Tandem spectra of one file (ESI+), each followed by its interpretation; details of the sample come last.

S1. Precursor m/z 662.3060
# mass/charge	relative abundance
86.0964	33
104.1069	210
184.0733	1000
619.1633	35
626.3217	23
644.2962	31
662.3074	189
Fragments with one fitting formula: 104.1069 C5H14NO+. Candidate ion formulas, none certain: C36H44N3O9+, score 0.37. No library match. Retention time: 10.8 min.

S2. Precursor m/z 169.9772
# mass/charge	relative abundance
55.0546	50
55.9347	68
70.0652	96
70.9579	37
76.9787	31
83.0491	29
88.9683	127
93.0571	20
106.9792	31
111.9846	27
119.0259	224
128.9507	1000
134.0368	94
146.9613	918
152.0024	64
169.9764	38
Likely inorganic or metal-containing ion. Retention time: 10.9 min.

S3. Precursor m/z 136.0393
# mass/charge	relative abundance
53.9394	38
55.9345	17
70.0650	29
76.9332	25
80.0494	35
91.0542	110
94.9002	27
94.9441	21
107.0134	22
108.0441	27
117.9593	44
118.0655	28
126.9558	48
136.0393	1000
Best ion formula, uncertain: C7H6NO2+. Retention time: 10.9 min.

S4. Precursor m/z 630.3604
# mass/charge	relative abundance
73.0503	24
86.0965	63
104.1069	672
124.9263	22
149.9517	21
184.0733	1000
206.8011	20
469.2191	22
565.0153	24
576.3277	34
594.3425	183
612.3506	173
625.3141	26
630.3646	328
Neutral losses: H2O to 612.3506. Fragments with one fitting formula: 104.1069 C5H14NO+, 86.0965 C5H12N+. No confident formula. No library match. Retention time: 10.7 min.

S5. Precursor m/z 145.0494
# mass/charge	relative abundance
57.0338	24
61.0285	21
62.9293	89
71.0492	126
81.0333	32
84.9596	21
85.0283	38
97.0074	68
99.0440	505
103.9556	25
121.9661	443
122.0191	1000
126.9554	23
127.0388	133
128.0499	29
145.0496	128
Ion formula C6H9O4+; adduct and structure open. Some main peaks are unassigned, so the spectrum may be mixed. Retention time: 10.7 min.

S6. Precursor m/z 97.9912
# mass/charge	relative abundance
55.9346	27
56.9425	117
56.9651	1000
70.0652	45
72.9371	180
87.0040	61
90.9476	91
Likely inorganic or metal-containing ion. Retention time: 10.7 min.

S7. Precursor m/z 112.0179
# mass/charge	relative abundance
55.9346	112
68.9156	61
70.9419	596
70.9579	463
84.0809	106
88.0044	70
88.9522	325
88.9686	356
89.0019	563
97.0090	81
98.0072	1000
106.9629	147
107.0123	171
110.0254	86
Likely inorganic or metal-containing ion. This scan alone may not settle the call. Retention time: 10.6 min.

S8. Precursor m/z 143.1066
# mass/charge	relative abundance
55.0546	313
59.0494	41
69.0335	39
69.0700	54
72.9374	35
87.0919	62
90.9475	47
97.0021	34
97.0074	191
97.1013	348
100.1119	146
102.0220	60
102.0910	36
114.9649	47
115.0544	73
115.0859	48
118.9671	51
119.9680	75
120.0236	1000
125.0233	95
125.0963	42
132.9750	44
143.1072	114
C8H15O2+; most likely C8H14O2 as [M+H]+. No structure assigned. Retention time: 10.7 min.

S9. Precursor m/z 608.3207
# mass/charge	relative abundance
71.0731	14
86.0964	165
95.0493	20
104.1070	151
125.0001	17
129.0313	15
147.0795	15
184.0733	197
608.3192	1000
Fragments with one fitting formula: 104.1070 C5H14NO+, 95.0493 C6H7O+, 86.0964 C5H12N+. Candidate ion formulas, none certain: C28H51NO11P+, score 0.13. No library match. Retention time: 10.9 min.

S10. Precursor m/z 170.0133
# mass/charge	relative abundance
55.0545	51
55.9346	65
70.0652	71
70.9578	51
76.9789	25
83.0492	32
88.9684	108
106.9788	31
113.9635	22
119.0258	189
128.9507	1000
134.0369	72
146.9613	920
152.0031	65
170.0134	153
Reads as iron adduct ion (FeC5H10N2O+). Retention time: 10.9 min.

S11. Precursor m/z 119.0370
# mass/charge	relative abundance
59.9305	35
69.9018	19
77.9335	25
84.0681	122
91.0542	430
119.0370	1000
Best ion formula, uncertain: C4H8ClN2+. Retention time: 10.7 min.

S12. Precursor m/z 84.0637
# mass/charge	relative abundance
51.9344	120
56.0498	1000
C4H7N2+; most likely C4H6N2 as [M+H]+. No structure assigned. What was isolated is the M+1 isotope of that ion. Retention time: 10.8 min.

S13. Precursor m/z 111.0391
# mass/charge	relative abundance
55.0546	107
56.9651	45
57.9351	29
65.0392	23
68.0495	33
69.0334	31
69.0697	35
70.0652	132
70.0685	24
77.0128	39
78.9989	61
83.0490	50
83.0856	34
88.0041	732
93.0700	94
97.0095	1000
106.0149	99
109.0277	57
No confident formula. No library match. Retention time: 10.8 min.

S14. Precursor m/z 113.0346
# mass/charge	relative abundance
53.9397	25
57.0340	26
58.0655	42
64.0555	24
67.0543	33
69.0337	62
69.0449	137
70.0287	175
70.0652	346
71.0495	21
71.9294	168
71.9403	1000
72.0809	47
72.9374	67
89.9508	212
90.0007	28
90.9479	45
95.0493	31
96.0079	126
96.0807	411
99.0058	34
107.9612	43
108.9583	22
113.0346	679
C4H5N2O2+; most likely C4H4N2O2 as [M+H]+. No structure assigned. Some main peaks are unassigned, so the spectrum may be mixed. Retention time: 10.6 min.

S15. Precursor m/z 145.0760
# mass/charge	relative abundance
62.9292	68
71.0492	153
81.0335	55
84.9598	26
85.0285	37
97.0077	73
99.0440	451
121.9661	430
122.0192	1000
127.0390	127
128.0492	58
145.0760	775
Ion formula C9H9N2+; adduct and structure open. May be an in-source fragment. Some main peaks are unassigned, so the spectrum may be mixed. Retention time: 10.7 min.

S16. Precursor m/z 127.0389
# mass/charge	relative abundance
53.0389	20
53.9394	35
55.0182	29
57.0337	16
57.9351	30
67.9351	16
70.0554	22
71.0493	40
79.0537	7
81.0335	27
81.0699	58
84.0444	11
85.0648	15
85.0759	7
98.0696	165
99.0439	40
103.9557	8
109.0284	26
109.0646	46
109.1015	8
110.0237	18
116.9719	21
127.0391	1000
Ion formula C6H7O3+; adduct and structure open. Retention time: 10.6 min.

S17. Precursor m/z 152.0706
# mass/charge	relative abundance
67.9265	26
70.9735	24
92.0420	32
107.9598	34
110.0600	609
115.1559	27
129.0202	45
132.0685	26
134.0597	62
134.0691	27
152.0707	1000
C8H10NO2+; most likely C8H9NO2 as [M+H]+. No structure assigned. This scan alone may not settle the call. Retention time: 10.6 min.
Assigned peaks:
  110.0600 C6H8NO+ (loss of C2H2O)
  134.0597 C8H8NO+ (loss of H2O)
  152.0707 precursor
Chance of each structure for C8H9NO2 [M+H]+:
  3-Acetamidophenol, CC(=O)Nc1cccc(O)c1 (0.25)
  Acetaminophen, CC(=O)Nc1ccc(O)cc1 (0.04)
  other (0.71)

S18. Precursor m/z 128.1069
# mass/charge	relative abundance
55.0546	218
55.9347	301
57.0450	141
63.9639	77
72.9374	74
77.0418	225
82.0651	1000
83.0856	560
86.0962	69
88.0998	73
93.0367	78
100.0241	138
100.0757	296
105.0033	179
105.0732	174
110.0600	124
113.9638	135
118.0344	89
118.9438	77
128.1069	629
Ion formula C7H14NO+; adduct and structure open. This scan alone may not settle the call. Retention time: 10.8 min.
Assigned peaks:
  55.0546 C4H7+ (loss of C3H7NO)
  82.0651 C5H8N+ (loss of C2H6O)
  83.0856 C6H11+ (loss of CH3NO)
  86.0962 C5H12N+ (loss of C2H2O)
  100.0757 C5H10NO+ (loss of C2H4)
  128.1069 precursor
Chance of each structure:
  7-Aminoheptanoic acid, NCCCCCCC(=O)O as [M+H-H2O]+ (0.15)
  3-methylhex-3-enamide, CCC=C(C)CC(N)=O as [M+H]+ (0.05)
  Cyclohexanecarboxamide, NC(=O)C1CCCCC1 as [M+H]+ (0.05)
  other (0.75)

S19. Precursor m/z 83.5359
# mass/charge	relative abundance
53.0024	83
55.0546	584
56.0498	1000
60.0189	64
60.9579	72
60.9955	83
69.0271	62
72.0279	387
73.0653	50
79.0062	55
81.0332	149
No confident formula. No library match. Retention time: 10.8 min.

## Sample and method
Organism or sample type: Homo sapiens
Material: plasma
Method: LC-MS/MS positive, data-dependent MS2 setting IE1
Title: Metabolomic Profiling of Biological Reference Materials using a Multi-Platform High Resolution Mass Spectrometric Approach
Tags: Metabolomics, Biofluid
